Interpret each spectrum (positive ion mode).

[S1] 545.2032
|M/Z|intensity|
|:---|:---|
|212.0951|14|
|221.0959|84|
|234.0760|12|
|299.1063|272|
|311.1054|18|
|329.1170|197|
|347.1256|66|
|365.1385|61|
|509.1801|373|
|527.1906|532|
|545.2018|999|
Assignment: Tentative formulas, best first: C27H30N4NaO7+ (93% of fragment height). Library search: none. Retention 751 s.

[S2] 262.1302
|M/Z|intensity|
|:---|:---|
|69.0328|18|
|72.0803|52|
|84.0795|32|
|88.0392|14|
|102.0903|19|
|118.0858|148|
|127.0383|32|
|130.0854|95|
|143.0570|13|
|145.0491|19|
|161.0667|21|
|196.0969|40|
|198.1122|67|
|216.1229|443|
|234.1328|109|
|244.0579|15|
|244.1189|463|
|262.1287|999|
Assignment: The ion is C11H20NO6+. Likely class: Carboxylic acids and derivatives. Confidence 1.00. Retention 758 s.
Annotated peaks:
  72.0803 C4H10N+
  102.0903 C5H12NO+
  118.0858 C5H12NO2+
  127.0383 C6H7O3+
  130.0854 C6H12NO2+
  145.0491 C6H9O4+
  196.0969 C10H14NO3+ (loss of CH6O3)
  198.1122 C10H16NO3+ (loss of CH2O2 + H2O)
  216.1229 C10H18NO4+ (loss of CH2O2)
  234.1328 C10H20NO5+ (loss of CO)
  262.1287 precursor
Structure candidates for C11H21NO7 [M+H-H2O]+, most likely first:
  N-(1-Deoxy-1-fructosyl)valine, CC(C)C(NCC1(O)OC(CO)C(O)C1O)C(=O)O: 0.15
  CC(C)C(NCC(=O)C(O)C(O)C(O)CO)C(=O)O: 0.10
  N-(1-deoxy-fructopyranos-1-yl)-valine betaine, CC(C)C(NCC1(O)OCC(O)C(O)C1O)C(=O)O: 0.04
  other: 0.71

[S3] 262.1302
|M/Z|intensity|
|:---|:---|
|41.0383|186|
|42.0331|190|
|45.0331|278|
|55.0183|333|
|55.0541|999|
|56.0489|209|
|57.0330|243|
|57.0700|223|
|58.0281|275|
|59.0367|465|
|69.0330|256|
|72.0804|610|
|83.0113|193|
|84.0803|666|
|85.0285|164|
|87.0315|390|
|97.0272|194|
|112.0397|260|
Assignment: The ion is C11H20NO6+. Likely class: Carboxylic acids and derivatives. A better scan would help confirm this. Confidence 0.98. Retention 759 s.
Annotated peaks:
  41.0383 C3H5+
  42.0331 C2H4N+
  45.0331 C2H5O+
  55.0183 C3H3O+
  55.0541 C4H7+
  56.0489 C3H6N+
  57.0330 C3H5O+
  57.0700 C4H9+
  58.0281 C2H4NO+
  69.0330 C4H5O+
  72.0804 C4H10N+
  84.0803 C5H10N+
  85.0285 C4H5O2+
  112.0397 C5H6NO2+
Structure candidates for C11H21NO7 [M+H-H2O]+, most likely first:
  N-(1-Deoxy-1-fructosyl)valine, CC(C)C(NCC1(O)OC(CO)C(O)C1O)C(=O)O: 0.14
  CC(C)C(NCC(=O)C(O)C(O)C(O)CO)C(=O)O: 0.09
  N-(1-deoxy-fructopyranos-1-yl)-valine betaine, CC(C)C(NCC1(O)OCC(O)C(O)C1O)C(=O)O: 0.04
  other: 0.73

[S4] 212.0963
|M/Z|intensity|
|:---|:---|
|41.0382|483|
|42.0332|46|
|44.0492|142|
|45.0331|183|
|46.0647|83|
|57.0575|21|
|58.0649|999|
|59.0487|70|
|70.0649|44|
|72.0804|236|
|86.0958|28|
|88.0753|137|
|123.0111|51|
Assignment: [M]+ of C7H18NO4S, probably C[N+](C)(CCO)CCCS(=O)(=O)[O-]. Likely class: Organic sulfonic acids and derivatives. Confidence 0.81. Retention 761 s.
Annotated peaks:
  41.0382 C3H5+
  42.0332 C2H4N+
  44.0492 C2H6N+
  45.0331 C2H5O+
  46.0647 C2H8N+
  58.0649 C3H8N+ dimethyliminium
  59.0487 C3H7O+
  70.0649 C4H8N+
  72.0804 C4H10N+
  88.0753 C4H10NO+
  123.0111 C3H7O3S+ (loss of C4H11NO)
Structure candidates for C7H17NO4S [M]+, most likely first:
  C[N+](C)(CCO)CCCS(=O)(=O)[O-]: 0.81
  other: 0.19

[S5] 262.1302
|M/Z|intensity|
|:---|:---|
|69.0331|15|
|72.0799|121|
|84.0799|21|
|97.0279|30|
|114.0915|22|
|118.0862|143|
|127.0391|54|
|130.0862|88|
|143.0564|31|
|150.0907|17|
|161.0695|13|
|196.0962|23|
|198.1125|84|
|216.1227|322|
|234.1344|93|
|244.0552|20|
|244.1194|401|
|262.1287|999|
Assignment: The ion is C11H20NO6+. Likely class: Carboxylic acids and derivatives. Confidence 1.00. Retention 761 s.
Annotated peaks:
  72.0799 C4H10N+
  84.0799 C5H10N+
  97.0279 C5H5O2+
  114.0915 C6H12NO+
  118.0862 C5H12NO2+
  127.0391 C6H7O3+
  130.0862 C6H12NO2+
  150.0907 C9H12NO+
  196.0962 C10H14NO3+ (loss of CH6O3)
  198.1125 C10H16NO3+ (loss of CH2O2 + H2O)
  216.1227 C10H18NO4+ (loss of CH2O2)
  262.1287 precursor
Structure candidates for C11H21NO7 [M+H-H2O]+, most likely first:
  N-(1-Deoxy-1-fructosyl)valine, CC(C)C(NCC1(O)OC(CO)C(O)C1O)C(=O)O: 0.15
  CC(C)C(NCC(=O)C(O)C(O)C(O)CO)C(=O)O: 0.10
  N-(1-deoxy-fructopyranos-1-yl)-valine betaine, CC(C)C(NCC1(O)OCC(O)C(O)C1O)C(=O)O: 0.04
  other: 0.71

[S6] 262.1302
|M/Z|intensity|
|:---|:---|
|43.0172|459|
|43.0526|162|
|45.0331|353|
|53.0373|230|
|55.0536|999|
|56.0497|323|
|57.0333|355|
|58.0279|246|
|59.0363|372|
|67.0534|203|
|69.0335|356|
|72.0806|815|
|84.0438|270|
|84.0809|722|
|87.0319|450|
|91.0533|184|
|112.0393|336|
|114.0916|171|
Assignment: The ion is C11H20NO6+. Likely class: Carboxylic acids and derivatives. A better scan would help confirm this. Confidence 0.97. Retention 762 s.
Annotated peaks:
  43.0172 C2H3O+
  45.0331 C2H5O+
  55.0536 C4H7+
  56.0497 C3H6N+
  57.0333 C3H5O+
  58.0279 C2H4NO+
  67.0534 C5H7+
  69.0335 C4H5O+
  72.0806 C4H10N+
  84.0438 C4H6NO+
  84.0809 C5H10N+
  91.0533 C7H7+
  112.0393 C5H6NO2+
  114.0916 C6H12NO+
Structure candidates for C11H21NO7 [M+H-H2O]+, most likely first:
  N-(1-Deoxy-1-fructosyl)valine, CC(C)C(NCC1(O)OC(CO)C(O)C1O)C(=O)O: 0.14
  CC(C)C(NCC(=O)C(O)C(O)C(O)CO)C(=O)O: 0.09
  N-(1-deoxy-fructopyranos-1-yl)-valine betaine, CC(C)C(NCC1(O)OCC(O)C(O)C1O)C(=O)O: 0.04
  other: 0.73

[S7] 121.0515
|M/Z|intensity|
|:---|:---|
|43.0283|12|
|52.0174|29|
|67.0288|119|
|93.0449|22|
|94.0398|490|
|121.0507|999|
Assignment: [M+H]+ of C5H4N4, probably Purine, c1ncc2nc[nH]c2n1. Confidence 0.86. Retention 767 s.
Annotated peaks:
  52.0174 C3H2N+ (loss of C2H3N3)
  67.0288 C3H3N2+ (loss of C2H2N2)
  94.0398 C4H4N3+ (loss of HCN)
  121.0507 precursor
Structure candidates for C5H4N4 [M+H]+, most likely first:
  Purine, c1ncc2nc[nH]c2n1: 0.86
  other: 0.14

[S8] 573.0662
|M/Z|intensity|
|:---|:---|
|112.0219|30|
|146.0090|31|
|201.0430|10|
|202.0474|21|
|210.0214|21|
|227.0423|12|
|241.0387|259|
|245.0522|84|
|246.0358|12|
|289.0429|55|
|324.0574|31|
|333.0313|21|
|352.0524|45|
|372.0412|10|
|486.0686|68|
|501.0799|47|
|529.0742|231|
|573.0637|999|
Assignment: Ion formula probably C18H21N8O8S3+. Confidence 0.55. Retention 775 s.
Annotated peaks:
  112.0219 C5H6NS+
  333.0313 C10H13N4O5S2+
  486.0686 C16H20N7O5S3+ (loss of C2HNO3)
  501.0799 C16H21N8O5S3+ (loss of C2O3)
  529.0742 C17H21N8O6S3+ (loss of CO2)
  573.0637 precursor

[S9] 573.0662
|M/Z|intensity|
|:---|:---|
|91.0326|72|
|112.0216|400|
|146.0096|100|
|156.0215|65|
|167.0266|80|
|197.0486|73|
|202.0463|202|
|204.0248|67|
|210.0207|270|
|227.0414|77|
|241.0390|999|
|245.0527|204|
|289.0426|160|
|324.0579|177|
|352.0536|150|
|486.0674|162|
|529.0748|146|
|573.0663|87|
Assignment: Ion formula probably C18H21N8O8S3+. Confidence 0.55. Retention 775 s.
Annotated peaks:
  91.0326 C2H7N2S+
  112.0216 C5H6NS+
  156.0215 C5H6N3OS+
  167.0266 C7H7N2OS+
  197.0486 C7H9N4OS+
  352.0536 C13H14N5O3S2+
  486.0674 C16H20N7O5S3+ (loss of C2HNO3)
  529.0748 C17H21N8O6S3+ (loss of CO2)
  573.0663 precursor

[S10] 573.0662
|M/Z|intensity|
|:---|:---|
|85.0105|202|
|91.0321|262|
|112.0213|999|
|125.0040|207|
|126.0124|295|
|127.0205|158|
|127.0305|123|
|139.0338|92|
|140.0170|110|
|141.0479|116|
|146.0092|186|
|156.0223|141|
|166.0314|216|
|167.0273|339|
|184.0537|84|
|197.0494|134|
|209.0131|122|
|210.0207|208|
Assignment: Tentatively CON=C(C(=O)NC1C(=O)N2C(C(=O)O)=C(CSC(=N)N(C)NC(=O)C(=O)O)CSC12)c1csc(N)n1 or a related isomer (C18H20N8O8S3, [M+H]+). Likely class: Lactams. Confidence 0.52. Retention 776 s.
Annotated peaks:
  85.0105 C4H5S+
  91.0321 C2H7N2S+
  112.0213 C5H6NS+
  125.0040 C4H3N3S+•
  126.0124 C4H4N3S+
  127.0205 C6H7OS+
  139.0338 C2H7N2O5+
  140.0170 C6H6NOS+
  141.0479 C6H9N2S+
  156.0223 C5H6N3OS+
  166.0314 C8H8NOS+
  167.0273 C7H7N2OS+
  184.0537 C7H10N3OS+
  197.0494 C7H9N4OS+
  209.0131 C7H5N4O2S+
Structure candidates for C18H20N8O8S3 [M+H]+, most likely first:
  CON=C(C(=O)NC1C(=O)N2C(C(=O)O)=C(CSC(=N)N(C)NC(=O)C(=O)O)CSC12)c1csc(N)n1: 0.10
  CON=C(C(=O)NC1C(=O)N2C(C(=O)O)=C(CSC(=NC(=O)C(=O)O)N(C)N)CSC12)c1csc(N)n1: 0.04
  other: 0.86

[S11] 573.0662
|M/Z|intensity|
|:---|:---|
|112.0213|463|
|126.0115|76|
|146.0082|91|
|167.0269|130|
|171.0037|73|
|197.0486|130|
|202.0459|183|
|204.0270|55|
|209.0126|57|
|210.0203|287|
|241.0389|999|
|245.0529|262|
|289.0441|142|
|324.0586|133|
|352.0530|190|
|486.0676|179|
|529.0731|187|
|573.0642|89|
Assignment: Ion formula probably C18H21N8O8S3+. Confidence 0.55. Retention 777 s.
Annotated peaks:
  112.0213 C5H6NS+
  126.0115 C4H4N3S+
  167.0269 C7H7N2OS+
  197.0486 C7H9N4OS+
  209.0126 C7H5N4O2S+
  210.0203 C7H6N4O2S+•
  324.0586 C12H14N5O2S2+
  486.0676 C16H20N7O5S3+ (loss of C2HNO3)
  529.0731 C17H21N8O6S3+ (loss of CO2)
  573.0642 precursor

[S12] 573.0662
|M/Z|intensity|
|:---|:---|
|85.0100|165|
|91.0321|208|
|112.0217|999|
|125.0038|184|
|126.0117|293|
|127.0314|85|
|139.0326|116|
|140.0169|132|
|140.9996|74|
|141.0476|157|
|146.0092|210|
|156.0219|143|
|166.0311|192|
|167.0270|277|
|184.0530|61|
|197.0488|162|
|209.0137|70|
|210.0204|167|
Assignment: Tentatively CON=C(C(=O)NC1C(=O)N2C(C(=O)O)=C(CSC(=N)N(C)NC(=O)C(=O)O)CSC12)c1csc(N)n1 or a related isomer (C18H20N8O8S3, [M+H]+). Likely class: Lactams. Confidence 0.52. Retention 778 s.
Annotated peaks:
  85.0100 C4H5S+
  91.0321 C2H7N2S+
  112.0217 C5H6NS+
  125.0038 C4H3N3S+•
  126.0117 C4H4N3S+
  127.0314 C5H7N2S+
  139.0326 C6H7N2S+
  140.0169 C6H6NOS+
  140.9996 C6H5O2S+
  141.0476 C6H9N2S+
  156.0219 C5H6N3OS+
  166.0311 C8H8NOS+
  167.0270 C7H7N2OS+
  184.0530 C7H10N3OS+
  197.0488 C7H9N4OS+
  210.0204 C7H6N4O2S+•
Structure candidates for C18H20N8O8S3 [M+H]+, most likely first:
  CON=C(C(=O)NC1C(=O)N2C(C(=O)O)=C(CSC(=N)N(C)NC(=O)C(=O)O)CSC12)c1csc(N)n1: 0.10
  CON=C(C(=O)NC1C(=O)N2C(C(=O)O)=C(CSC(=NC(=O)C(=O)O)N(C)N)CSC12)c1csc(N)n1: 0.04
  other: 0.86

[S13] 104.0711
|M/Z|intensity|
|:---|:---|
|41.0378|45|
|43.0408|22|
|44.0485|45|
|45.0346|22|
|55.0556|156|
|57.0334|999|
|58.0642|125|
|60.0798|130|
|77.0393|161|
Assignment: [M+H]+ of C4H9NO2, probably 3-aminoisobutanoic acid, CC(CN)C(=O)O. Likely class: Carboxylic acids and derivatives. A better scan would help confirm this. Confidence 0.80. Retention 789 s.
Annotated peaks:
  41.0378 C3H5+ (loss of CH5NO2)
  44.0485 C2H6N+ (loss of C2H4O2)
  57.0334 C3H5O+ (loss of CH5NO)
  58.0642 C3H8N+ (loss of CH2O2)
  60.0798 C3H10N+ (loss of CO2)
Structure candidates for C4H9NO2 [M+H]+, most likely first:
  3-aminoisobutanoic acid, CC(CN)C(=O)O: 0.80
  other: 0.20

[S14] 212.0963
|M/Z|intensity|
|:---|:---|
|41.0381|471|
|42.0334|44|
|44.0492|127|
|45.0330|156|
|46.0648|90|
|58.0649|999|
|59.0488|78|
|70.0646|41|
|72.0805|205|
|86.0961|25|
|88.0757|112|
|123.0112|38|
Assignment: [M]+ of C7H18NO4S, probably C[N+](C)(CCO)CCCS(=O)(=O)[O-]. Likely class: Organic sulfonic acids and derivatives. Confidence 0.81. Retention 791 s.
Annotated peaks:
  41.0381 C3H5+
  42.0334 C2H4N+
  44.0492 C2H6N+
  45.0330 C2H5O+
  46.0648 C2H8N+
  58.0649 C3H8N+ dimethyliminium
  59.0488 C3H7O+
  70.0646 C4H8N+
  72.0805 C4H10N+
  88.0757 C4H10NO+
Structure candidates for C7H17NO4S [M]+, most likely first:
  C[N+](C)(CCO)CCCS(=O)(=O)[O-]: 0.81
  other: 0.19

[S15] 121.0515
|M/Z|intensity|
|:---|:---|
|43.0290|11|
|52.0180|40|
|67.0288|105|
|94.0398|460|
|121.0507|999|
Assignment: [M+H]+ of C5H4N4, probably Purine, c1ncc2nc[nH]c2n1. Confidence 0.86. Retention 801 s.
Annotated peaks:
  52.0180 C3H2N+ (loss of C2H3N3)
  67.0288 C3H3N2+ (loss of C2H2N2)
  94.0398 C4H4N3+ (loss of HCN)
  121.0507 precursor
Structure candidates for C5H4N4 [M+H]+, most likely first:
  Purine, c1ncc2nc[nH]c2n1: 0.86
  other: 0.14

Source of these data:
Organism: Mus musculus
Acquired on: Agilent 6545 series quadrupole
Sample metadata: mouse group: C; time: day 8; material: feces; strain: C57BL/6
Dataset: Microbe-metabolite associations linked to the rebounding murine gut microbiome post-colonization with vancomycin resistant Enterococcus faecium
